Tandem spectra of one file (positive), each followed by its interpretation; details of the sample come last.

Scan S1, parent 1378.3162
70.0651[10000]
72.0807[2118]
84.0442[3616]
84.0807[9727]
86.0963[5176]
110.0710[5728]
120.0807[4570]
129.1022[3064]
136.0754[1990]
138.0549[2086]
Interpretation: Fragments with one fitting formula: 138.0549 C7H8NO2+, 136.0754 C8H10NO+, 129.1022 C6H13N2O+, 120.0807 C8H10N+, 110.0710 C5H8N3+, 86.0963 C5H12N+, 84.0807 C5H10N+, 84.0442 C4H6NO+, 72.0807 C4H10N+, 70.0651 C4H8N+. Eluted at 5.4 min.

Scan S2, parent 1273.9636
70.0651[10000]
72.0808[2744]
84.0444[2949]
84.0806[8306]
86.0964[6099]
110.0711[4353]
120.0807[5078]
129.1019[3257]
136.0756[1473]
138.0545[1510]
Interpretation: Fragments with one fitting formula: 138.0545 C7H8NO2+, 136.0756 C8H10NO+, 129.1019 C6H13N2O+, 120.0807 C8H10N+, 110.0711 C5H8N3+, 86.0964 C5H12N+, 84.0806 C5H10N+, 84.0444 C4H6NO+, 72.0808 C4H10N+, 70.0651 C4H8N+. Eluted at 5.4 min.

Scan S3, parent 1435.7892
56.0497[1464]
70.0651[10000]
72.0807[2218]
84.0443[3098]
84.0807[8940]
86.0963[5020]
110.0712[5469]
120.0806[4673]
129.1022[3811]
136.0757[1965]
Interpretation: Fragments with one fitting formula: 136.0757 C8H10NO+, 129.1022 C6H13N2O+, 120.0806 C8H10N+, 110.0712 C5H8N3+, 86.0963 C5H12N+, 84.0807 C5H10N+, 84.0443 C4H6NO+, 72.0807 C4H10N+, 70.0651 C4H8N+, 56.0497 C3H6N+. Eluted at 5.4 min.

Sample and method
Source: Mus musculus
Instrument: Q Exactive
Preparation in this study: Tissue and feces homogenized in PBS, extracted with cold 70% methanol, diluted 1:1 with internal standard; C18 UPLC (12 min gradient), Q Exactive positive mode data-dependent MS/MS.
Extract: 70% methanol
Material: blood serum
Project: BAAT knockout mouse metabolome
